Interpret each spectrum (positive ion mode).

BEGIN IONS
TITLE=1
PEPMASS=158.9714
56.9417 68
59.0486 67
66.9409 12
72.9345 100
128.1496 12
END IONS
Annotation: Reads as inorganic or metal-containing ion. Retention 23.7 min. Energy setting: 20.

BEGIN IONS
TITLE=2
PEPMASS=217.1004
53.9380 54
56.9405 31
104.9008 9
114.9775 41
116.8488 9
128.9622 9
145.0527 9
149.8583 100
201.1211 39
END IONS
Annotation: Likely iron adduct ion: FeC8H21N2O+. A better scan would help confirm this. Retention 23.7 min. Energy setting: 20.

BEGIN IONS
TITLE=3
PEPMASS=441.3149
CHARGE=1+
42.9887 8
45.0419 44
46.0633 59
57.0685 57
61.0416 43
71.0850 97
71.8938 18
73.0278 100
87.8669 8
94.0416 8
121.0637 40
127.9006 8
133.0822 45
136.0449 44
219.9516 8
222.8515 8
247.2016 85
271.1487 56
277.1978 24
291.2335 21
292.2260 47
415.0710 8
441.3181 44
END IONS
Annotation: [M+H]+ of C25H44O6; best candidate, uncertain: CCCCCCCCCc1ccc(OCCOCCOCCOCCOCCO)cc1. A better scan would help confirm this. Retention 23.7 min. Energy setting: 20.
Annotated peaks: 57.0685 C4H9+; 71.0850 C5H11+; 73.0278 C3H5O2+; 121.0637 C8H9O+; 247.2016 C17H27O+; 277.1978 C14H29O5+; 291.2335 C19H31O2+; 441.3181 C25H45O6+ precursor
Possible structures for C25H44O6 [M+H]+ (probability): CCCCCCCCCc1ccc(OCCOCCOCCOCCOCCO)cc1 66%; other 34%

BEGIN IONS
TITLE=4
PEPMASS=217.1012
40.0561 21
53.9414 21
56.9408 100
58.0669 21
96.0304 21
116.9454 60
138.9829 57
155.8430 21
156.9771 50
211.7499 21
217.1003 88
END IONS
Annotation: Likely iron adduct ion: FeC8H21N2O+. A better scan would help confirm this. Retention 23.7 min. Energy setting: 20.

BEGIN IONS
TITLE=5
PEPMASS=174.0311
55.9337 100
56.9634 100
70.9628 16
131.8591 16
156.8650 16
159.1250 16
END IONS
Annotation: Reads as inorganic or metal-containing ion. Retention 23.7 min. Energy setting: 20.

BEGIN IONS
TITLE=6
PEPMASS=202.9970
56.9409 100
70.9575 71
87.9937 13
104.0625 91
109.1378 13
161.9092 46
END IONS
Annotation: Reads as inorganic or metal-containing ion. The spectrum may be mixed. Retention 23.7 min. Energy setting: 20.

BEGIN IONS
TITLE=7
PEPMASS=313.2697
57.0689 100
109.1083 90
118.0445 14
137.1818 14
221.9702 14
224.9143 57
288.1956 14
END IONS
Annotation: Ion formula probably C19H37O3+. A better scan would help confirm this. Much of the strong signal is not assigned to this ion. Retention 23.7 min. Energy setting: 20.

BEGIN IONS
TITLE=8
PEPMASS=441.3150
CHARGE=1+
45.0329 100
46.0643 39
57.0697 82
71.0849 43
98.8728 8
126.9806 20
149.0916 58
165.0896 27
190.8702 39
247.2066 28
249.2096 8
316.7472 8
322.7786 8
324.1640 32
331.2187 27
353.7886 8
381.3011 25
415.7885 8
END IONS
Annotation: [M+H]+ of C25H44O6; best candidate, uncertain: CCCCCCCCCc1ccc(OCCOCCOCCOCCOCCO)cc1. A better scan would help confirm this. Retention 23.7 min. Energy setting: 20.
Annotated peaks: 45.0329 C2H5O+; 57.0697 C4H9+; 71.0849 C5H11+; 165.0896 C10H13O2+; 247.2066 C17H27O+; 381.3011 C23H41O4+
Possible structures for C25H44O6 [M+H]+ (probability): CCCCCCCCCc1ccc(OCCOCCOCCOCCOCCO)cc1 66%; other 34%

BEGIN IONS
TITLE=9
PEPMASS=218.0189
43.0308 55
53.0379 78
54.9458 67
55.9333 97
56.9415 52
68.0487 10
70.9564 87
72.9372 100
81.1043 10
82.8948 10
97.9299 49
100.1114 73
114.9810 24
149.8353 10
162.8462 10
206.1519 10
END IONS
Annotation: Reads as inorganic or metal-containing ion. Retention 23.7 min. Energy setting: 20.

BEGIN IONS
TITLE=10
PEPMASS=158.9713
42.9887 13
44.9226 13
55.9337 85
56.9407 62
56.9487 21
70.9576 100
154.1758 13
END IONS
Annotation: Likely iron adduct ion: FeC4H7O3+. Retention 23.8 min. Energy setting: 20.

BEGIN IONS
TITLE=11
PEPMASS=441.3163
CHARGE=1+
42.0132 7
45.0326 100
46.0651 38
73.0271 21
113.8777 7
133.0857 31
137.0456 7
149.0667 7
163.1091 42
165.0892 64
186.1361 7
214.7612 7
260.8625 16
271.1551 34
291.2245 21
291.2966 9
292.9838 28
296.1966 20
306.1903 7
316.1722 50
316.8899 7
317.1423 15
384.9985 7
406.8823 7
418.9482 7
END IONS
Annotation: [M+H]+ of C25H44O6; best candidate, uncertain: CCCCCCCCCc1ccc(OCCOCCOCCOCCOCCO)cc1. A better scan would help confirm this. Retention 23.8 min. Energy setting: 20.
Annotated peaks: 45.0326 C2H5O+; 73.0271 C3H5O2+; 137.0456 C4H9O5+; 163.1091 C11H15O+; 165.0892 C10H13O2+; 271.1551 C14H23O5+
Possible structures for C25H44O6 [M+H]+ (probability): CCCCCCCCCc1ccc(OCCOCCOCCOCCOCCO)cc1 66%; other 34%

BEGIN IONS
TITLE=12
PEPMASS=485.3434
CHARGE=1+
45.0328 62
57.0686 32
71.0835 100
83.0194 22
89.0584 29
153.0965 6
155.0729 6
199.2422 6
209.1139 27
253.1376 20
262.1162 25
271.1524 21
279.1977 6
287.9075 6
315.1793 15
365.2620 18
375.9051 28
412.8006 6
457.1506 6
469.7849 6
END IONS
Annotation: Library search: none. No formula scored well. By mass alone: 89.0584 C4H9O2+, 71.0835 C5H11+, 57.0686 C4H9+, 45.0328 C2H5O+. Commonly read as 89.0584 (polyethylene glycol unit), though other structures fit. Retention 23.8 min. Energy setting: 20.

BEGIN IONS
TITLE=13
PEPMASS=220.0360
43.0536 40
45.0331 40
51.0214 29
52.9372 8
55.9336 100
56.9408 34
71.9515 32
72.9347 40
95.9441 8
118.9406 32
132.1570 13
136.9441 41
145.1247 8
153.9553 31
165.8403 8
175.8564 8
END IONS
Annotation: Reads as inorganic or metal-containing ion. Retention 23.8 min. Energy setting: 20.

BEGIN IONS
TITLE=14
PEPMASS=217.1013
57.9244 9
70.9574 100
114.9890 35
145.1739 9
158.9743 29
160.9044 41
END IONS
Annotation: Reads as inorganic or metal-containing ion. A better scan would help confirm this. Retention 23.8 min. Energy setting: 20.

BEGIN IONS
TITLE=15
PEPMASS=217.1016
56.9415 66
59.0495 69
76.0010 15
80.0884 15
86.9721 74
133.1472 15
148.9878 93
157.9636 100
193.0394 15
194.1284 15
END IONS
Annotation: Likely iron adduct ion: FeC8H21N2O+. A better scan would help confirm this. Retention 23.8 min. Energy setting: 20.

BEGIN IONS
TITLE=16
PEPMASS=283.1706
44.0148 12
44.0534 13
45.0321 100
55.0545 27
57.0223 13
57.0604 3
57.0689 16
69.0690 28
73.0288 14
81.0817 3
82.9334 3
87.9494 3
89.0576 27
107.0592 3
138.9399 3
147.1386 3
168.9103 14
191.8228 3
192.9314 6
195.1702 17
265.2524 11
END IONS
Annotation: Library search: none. Ranked ion formulas (unconfirmed): C16H27O2S+ (50% of fragment height); C19H23O2+ (50% of fragment height). By mass alone: 89.0576 C4H9O2+, 73.0288 C3H5O2+, 69.0690 C5H9+, 57.0689 C4H9+, 55.0545 C4H7+, 45.0321 C2H5O+. Commonly read as 89.0576 (polyethylene glycol unit), though other structures fit. Retention 23.8 min. Energy setting: 20.

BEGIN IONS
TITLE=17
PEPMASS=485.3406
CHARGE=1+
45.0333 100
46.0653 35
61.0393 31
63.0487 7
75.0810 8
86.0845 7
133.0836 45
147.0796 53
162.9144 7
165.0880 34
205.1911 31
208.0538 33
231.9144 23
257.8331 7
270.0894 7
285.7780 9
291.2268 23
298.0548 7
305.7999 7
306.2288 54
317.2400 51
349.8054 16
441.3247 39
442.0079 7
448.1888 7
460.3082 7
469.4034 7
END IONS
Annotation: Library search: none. No formula scored well. By mass alone: 75.0810 C4H11O+, 46.0653 C2H8N+, 45.0333 C2H5O+. Retention 23.8 min. Energy setting: 20.

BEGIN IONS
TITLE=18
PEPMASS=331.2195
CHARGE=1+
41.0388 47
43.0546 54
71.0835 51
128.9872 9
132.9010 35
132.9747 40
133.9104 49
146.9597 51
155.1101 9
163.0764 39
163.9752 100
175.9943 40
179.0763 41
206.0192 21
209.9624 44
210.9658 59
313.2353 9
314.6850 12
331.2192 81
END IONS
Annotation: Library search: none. No formula scored well. By mass alone: 71.0835 C5H11+, 43.0546 C3H7+, 41.0388 C3H5+. Retention 23.8 min. Energy setting: 20.

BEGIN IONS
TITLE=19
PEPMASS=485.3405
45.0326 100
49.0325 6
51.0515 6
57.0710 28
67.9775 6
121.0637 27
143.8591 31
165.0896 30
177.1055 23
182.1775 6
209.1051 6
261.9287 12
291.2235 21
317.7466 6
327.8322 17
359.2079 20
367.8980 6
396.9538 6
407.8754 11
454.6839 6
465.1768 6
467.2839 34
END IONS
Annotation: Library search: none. No formula scored well. By mass alone: 57.0710 C4H9+, 45.0326 C2H5O+. Retention 23.8 min. Energy setting: 20.

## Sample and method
Organism or sample type: Homo sapiens
Mass spectrometer: Bruker TIMS tof MS
Material: urine
Extract: FASP filtrate
Sample metadata: sample source: Urine; factor: Metabolite peak Area; chromatography: Reversed phase; Bruker Intensity Solo 1.8 C18-2 (2.1 × 100 mm 1.8 μm 90 Å)
Data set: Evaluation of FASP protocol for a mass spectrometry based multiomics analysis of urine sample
